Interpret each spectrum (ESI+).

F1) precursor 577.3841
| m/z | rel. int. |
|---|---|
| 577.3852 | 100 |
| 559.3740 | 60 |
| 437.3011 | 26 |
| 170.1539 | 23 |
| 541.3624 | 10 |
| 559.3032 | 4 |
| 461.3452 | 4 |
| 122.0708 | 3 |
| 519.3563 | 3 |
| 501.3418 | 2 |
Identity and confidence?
Ion formula probably C32H53N2O7+. Estimated probability 0.66. Retention time: 11.4 min.
Fragment ions: 170.1539 = C10H20NO+; 437.3011 = C24H41N2O5+; 541.3624 = C32H49N2O5+; 559.3740 = C32H51N2O6+; 577.3852 = precursor

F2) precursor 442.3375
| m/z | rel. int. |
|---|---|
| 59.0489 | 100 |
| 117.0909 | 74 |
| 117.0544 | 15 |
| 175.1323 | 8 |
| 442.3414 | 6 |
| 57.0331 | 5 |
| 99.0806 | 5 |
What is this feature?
[M+NH4]+ of C21H44O8, probably PPG (7), CC(O)COC(C)COC(C)COC(C)COC(C)COC(C)COC(C)CO. Likely class: Organooxygen compounds. Estimated probability 0.85. Retention time: 11.5 min.
Fragment ions: 57.0331 = C3H5O+; 59.0489 = C3H7O+; 99.0806 = C6H11O+; 117.0544 = C5H9O3+; 117.0909 = C6H13O2+; 175.1323 = C9H19O3+; 442.3414 = precursor
Structure candidates for C21H44O8 [M+NH4]+, most likely first: PPG (7), CC(O)COC(C)COC(C)COC(C)COC(C)COC(C)COC(C)CO: 0.85; CC(O)COCC(C)OCC(C)OCC(C)OCC(C)OCC(C)OCC(C)O: 0.03; not listed: 0.12

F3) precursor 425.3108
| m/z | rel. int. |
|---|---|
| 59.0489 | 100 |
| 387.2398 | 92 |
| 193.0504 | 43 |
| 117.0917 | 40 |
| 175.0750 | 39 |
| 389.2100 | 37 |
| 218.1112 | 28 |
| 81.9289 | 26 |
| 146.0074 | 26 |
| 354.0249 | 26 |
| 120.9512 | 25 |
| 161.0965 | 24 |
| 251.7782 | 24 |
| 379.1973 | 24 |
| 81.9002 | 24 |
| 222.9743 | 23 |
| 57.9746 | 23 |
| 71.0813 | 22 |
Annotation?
[M+H]+ of C21H44O8, probably PPG (7), CC(O)COC(C)COC(C)COC(C)COC(C)COC(C)COC(C)CO. Retention time: 11.5 min.

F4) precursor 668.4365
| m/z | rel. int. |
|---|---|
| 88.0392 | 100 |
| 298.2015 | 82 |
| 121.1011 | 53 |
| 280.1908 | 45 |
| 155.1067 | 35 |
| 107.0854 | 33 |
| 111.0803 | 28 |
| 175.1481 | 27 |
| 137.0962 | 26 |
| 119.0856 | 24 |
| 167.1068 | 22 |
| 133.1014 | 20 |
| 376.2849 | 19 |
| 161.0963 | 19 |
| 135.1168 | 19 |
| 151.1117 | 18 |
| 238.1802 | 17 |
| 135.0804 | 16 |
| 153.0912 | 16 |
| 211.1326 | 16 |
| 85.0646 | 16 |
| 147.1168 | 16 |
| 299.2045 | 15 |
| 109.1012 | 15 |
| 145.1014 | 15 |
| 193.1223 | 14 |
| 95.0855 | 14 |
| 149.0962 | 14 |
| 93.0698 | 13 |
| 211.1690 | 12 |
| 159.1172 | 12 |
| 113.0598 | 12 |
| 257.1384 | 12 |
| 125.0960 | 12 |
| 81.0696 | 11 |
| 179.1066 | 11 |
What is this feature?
Ion formula probably C36H62NO10+. Estimated probability 0.85. Retention time: 11.6 min.
Fragment ions: 81.0696 = C6H9+; 85.0646 = C5H9O+; 88.0392 = C3H6NO2+; 93.0698 = C7H9+; 95.0855 = C7H11+; 107.0854 = C8H11+; 109.1012 = C8H13+; 111.0803 = C7H11O+; 113.0598 = C6H9O2+; 119.0856 = C9H11+; 121.1011 = C9H13+; 125.0960 = C8H13O+; 133.1014 = C10H13+; 135.0804 = C9H11O+; 135.1168 = C10H15+; 137.0962 = C9H13O+; 145.1014 = C11H13+; 147.1168 = C11H15+; 149.0962 = C10H13O+; 151.1117 = C10H15O+; 153.0912 = C9H13O2+; 155.1067 = C9H15O2+; 159.1172 = C12H15+; 161.0963 = C11H13O+; 167.1068 = C10H15O2+; 175.1481 = C13H19+; 179.1066 = C11H15O2+; 193.1223 = C12H17O2+; 211.1326 = C12H19O3+; 211.1690 = C13H23O2+; 238.1802 = C14H24NO2+; 257.1384 = C13H21O5+; 280.1908 = C16H26NO3+; 298.2015 = C16H28NO4+; 376.2849 = C23H38NO3+

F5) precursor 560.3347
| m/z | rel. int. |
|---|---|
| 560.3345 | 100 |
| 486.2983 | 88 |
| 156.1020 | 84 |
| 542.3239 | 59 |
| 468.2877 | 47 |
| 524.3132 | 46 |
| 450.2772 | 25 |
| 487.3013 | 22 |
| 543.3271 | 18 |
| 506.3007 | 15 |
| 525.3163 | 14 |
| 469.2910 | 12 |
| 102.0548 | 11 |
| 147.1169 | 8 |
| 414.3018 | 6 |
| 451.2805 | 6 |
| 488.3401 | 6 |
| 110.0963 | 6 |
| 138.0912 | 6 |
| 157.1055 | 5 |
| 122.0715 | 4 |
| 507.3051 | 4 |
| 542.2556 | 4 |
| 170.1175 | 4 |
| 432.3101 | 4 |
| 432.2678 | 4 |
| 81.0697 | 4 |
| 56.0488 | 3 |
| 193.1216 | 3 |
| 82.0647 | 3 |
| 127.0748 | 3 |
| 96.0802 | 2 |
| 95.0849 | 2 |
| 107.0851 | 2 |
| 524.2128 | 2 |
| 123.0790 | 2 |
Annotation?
Ion formula probably C28H51NO8P+. This spectrum alone may not be enough to confirm it. Estimated probability 0.63. Retention time: 11.7 min.
Fragment ions: 81.0697 = C6H9+; 102.0548 = C4H8NO2+; 110.0963 = C7H12N+; 138.0912 = C8H12NO+; 147.1169 = C11H15+; 156.1020 = C8H14NO2+; 170.1175 = C9H16NO2+; 432.3101 = C26H42NO4+; 450.2772 = C25H41NO4P+; 468.2877 = C25H43NO5P+; 486.2983 = C25H45NO6P+; 524.3132 = C28H47NO6P+; 542.3239 = C28H49NO7P+; 560.3345 = precursor

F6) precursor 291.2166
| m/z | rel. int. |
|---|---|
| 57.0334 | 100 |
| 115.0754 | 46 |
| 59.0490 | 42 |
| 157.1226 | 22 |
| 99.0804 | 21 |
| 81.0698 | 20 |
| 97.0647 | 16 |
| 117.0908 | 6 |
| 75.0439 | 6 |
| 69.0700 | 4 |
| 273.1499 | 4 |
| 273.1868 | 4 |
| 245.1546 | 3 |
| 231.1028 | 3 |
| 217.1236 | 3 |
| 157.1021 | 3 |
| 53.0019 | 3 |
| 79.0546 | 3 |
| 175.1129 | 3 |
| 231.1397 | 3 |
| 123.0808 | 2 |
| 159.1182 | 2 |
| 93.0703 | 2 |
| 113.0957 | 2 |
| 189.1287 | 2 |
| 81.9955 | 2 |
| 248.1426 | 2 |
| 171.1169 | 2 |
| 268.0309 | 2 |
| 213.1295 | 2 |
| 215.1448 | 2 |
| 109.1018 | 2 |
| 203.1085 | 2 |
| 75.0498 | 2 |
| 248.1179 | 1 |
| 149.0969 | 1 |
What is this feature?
Tentatively C=CCOCC(C)OCC(C)OCC(C)OCC(C)O or a related isomer (C15H30O5, [M+H]+). Estimated probability 0.51. Retention time: 11.7 min.
Fragment ions: 57.0334 = C3H5O+; 59.0490 = C3H7O+; 69.0700 = C5H9+; 75.0439 = C3H7O2+; 81.0698 = C6H9+; 97.0647 = C6H9O+; 99.0804 = C6H11O+; 115.0754 = C6H11O2+; 117.0908 = C6H13O2+; 157.1226 = C9H17O2+
Structure candidates for C15H30O5 [M+H]+, most likely first: C=CCOCC(C)OCC(C)OCC(C)OCC(C)O: 0.40; 2-[2-[2-(2-prop-2-enoxypropoxy)propoxy]propoxy]propan-1-ol, C=CCOC(C)COC(C)COC(C)COC(C)CO: 0.18; not listed: 0.42

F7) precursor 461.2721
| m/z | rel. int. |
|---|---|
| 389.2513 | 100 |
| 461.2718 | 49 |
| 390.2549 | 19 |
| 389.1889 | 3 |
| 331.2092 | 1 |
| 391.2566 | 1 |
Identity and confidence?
Ion C21H42NaO9+, likely [M+Na]+ of C21H42O9; structure open. Estimated probability 0.78. Retention time: 11.8 min.
Fragment ions: 389.2513 = C18H38NaO7+; 461.2718 = precursor
Structure candidates for C21H42O9 [M+Na]+, most likely first: CC(O)COC(C)COC(C)COC(C)COC(C)COC(C)COCCC(=O)O: 0.24; CC(O)COC(C)COC(C)COC(C)COC(C)COC(C)COC(C)C(=O)O (in silico): 0.11; not listed: 0.65

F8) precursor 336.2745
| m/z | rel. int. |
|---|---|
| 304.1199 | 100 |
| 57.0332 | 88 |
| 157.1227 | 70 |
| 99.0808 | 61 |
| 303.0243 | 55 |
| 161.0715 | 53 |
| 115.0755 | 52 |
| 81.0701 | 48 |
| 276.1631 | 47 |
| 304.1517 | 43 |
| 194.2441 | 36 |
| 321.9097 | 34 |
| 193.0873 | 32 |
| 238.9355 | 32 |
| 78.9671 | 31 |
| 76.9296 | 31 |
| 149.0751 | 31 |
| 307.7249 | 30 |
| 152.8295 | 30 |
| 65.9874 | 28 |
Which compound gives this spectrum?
The ion is C17H38NO5+. This scan alone may not settle the call. Retention time: 11.8 min.

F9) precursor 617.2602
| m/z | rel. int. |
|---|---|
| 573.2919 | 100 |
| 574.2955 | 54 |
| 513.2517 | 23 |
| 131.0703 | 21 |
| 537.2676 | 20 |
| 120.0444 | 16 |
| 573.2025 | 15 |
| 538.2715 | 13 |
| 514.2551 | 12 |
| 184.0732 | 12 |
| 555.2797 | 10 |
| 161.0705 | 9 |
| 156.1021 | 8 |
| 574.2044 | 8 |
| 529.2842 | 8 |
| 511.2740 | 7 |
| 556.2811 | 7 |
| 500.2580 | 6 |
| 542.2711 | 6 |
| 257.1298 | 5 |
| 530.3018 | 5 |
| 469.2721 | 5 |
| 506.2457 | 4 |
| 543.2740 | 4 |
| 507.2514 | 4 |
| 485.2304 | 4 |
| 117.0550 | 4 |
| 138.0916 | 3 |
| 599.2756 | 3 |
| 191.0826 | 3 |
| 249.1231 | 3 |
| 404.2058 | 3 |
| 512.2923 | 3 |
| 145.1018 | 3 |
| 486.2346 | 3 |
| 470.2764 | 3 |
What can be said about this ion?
The ion is C33H37N4O8+. This scan alone may not settle the call. Some main peaks are unassigned, so the spectrum may be mixed. Retention time: 11.9 min.

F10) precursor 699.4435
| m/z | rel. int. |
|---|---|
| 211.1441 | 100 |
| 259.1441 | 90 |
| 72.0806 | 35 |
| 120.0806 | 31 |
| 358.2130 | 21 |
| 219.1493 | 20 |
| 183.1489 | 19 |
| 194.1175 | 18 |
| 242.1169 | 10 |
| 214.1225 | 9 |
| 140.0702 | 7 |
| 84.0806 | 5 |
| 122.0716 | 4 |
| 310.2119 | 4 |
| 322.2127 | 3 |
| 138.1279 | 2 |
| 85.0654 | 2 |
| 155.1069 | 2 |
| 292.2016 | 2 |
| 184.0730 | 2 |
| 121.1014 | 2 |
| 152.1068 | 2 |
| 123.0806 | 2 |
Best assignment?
Fragments with one fitting formula: 140.0702 C7H10NO2+, 120.0806 C8H10N+, 84.0806 C5H10N+, 72.0806 C4H10N+. Tentative formulas, best first: C36H63N2O11+ 0.16. Retention time: 11.9 min.

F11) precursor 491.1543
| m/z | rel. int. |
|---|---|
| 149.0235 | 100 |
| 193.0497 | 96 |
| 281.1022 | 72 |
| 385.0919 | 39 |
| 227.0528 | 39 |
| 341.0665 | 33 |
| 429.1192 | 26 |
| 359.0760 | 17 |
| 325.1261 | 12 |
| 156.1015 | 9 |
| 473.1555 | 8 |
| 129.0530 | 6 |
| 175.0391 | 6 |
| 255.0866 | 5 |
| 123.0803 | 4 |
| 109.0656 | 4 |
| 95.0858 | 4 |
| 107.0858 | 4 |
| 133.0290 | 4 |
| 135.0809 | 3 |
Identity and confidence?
Tentatively O=C(OCCO)c1ccc(C(=O)OCCOC(=O)c2ccc(C(=O)OCCOCCO)cc2)cc1 or a related isomer (C24H26O11, [M+H]+). Likely class: Carboxylic acids and derivatives. This scan alone may not settle the call. Estimated probability 0.51. Retention time: 11.9 min.
Fragment ions: 123.0803 = C8H11O+; 149.0235 = C8H5O3+; 175.0391 = C10H7O3+; 193.0497 = C10H9O4+; 255.0866 = C12H15O6+; 281.1022 = C14H17O6+; 341.0665 = C18H13O7+; 359.0760 = C18H15O8+; 385.0919 = C20H17O8+; 429.1192 = C22H21O9+
Structure candidates for C24H26O11 [M+H]+, most likely first: O=C(OCCO)c1ccc(C(=O)OCCOC(=O)c2ccc(C(=O)OCCOCCO)cc2)cc1: 0.22; not listed: 0.78

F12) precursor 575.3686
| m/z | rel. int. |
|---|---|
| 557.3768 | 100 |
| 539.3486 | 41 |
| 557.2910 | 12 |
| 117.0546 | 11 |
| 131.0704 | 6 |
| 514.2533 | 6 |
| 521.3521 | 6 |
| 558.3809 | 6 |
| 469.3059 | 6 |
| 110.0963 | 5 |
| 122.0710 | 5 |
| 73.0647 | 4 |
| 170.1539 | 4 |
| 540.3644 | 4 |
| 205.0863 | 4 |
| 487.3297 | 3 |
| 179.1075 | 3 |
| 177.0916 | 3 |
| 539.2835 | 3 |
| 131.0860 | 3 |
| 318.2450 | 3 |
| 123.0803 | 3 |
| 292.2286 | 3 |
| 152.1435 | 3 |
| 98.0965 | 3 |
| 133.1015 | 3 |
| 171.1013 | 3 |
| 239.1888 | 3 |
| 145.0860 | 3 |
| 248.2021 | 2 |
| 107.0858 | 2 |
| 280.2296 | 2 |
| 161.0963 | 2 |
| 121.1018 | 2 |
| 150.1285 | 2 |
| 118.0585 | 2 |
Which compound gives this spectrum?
Ion formula probably C32H51N2O7+. This scan alone may not settle the call. Retention time: 11.9 min.

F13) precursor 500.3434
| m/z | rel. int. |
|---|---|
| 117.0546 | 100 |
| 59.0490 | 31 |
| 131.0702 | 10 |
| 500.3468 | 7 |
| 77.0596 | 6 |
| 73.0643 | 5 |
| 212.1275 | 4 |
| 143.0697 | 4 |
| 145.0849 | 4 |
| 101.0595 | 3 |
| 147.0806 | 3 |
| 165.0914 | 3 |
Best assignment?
Ion C23H50NO10+, likely [M+NH4]+ of C23H46O10; structure open. This ion alone may not settle the call. Estimated probability 0.90. Retention time: 12.0 min.
Fragment ions: 59.0490 = C3H7O+; 73.0643 = C4H9O+; 77.0596 = C3H9O2+; 117.0546 = C5H9O3+; 131.0702 = C6H11O3+; 500.3468 = precursor

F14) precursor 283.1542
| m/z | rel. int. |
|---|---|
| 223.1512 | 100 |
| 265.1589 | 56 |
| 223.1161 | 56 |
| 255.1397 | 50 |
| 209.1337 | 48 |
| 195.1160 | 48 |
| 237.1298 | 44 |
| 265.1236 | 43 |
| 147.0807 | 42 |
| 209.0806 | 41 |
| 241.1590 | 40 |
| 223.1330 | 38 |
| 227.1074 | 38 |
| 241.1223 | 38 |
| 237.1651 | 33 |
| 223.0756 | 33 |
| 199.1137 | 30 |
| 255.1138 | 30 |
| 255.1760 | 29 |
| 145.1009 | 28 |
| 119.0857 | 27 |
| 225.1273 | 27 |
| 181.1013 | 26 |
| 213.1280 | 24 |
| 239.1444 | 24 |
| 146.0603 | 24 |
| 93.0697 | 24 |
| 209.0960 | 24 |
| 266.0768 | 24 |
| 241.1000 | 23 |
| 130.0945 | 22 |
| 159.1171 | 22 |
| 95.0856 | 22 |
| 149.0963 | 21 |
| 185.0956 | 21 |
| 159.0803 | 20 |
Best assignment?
Likely calcium adduct ion: CaC10H26N3O2Na+. Estimated probability 0.52. Retention time: 12.3 min.

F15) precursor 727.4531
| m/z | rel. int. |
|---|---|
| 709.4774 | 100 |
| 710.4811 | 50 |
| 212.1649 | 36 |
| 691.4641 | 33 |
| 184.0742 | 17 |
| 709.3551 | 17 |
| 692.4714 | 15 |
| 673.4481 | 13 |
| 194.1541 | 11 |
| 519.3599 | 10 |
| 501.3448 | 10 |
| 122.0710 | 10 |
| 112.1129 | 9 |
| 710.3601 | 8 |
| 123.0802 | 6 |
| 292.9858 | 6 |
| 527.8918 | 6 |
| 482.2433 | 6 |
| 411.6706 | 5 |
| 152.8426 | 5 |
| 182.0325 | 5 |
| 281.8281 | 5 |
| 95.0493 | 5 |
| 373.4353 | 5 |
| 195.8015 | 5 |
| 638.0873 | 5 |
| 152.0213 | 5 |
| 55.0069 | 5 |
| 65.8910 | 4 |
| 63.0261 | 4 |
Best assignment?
Ion formula probably C41H63N2O9+. This scan alone may not settle the call. Retention time: 12.3 min.

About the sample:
Source given for the study: environmental samples
Mass spectrometer: Q Exactive
Preparation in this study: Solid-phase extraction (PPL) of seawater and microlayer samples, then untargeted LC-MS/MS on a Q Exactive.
Extract: solid-phase extraction (PPL)
Setting: seaspray mesocosm
Material: total organic matter
Title: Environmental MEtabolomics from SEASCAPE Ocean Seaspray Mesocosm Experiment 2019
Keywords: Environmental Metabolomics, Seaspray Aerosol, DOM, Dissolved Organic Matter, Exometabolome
